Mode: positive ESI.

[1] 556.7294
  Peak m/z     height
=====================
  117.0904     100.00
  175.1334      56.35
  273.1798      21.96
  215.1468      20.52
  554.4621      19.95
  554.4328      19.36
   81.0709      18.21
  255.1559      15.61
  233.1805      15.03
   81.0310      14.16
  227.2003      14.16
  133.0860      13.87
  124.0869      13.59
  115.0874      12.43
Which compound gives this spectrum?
Low-mass fragments fit 115.0874 C5H11N2O+. No confident formula. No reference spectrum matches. Retention time: 8.8 min.

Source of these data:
Organism: Homo sapiens
MS platform: maXis impact HD
Preparation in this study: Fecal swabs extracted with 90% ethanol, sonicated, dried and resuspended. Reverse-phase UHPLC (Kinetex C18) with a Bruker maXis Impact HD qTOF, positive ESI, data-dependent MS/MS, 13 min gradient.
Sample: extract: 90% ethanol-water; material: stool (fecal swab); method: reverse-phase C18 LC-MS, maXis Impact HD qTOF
Study: American Gut Phase 1 - Metabolomics
MassIVE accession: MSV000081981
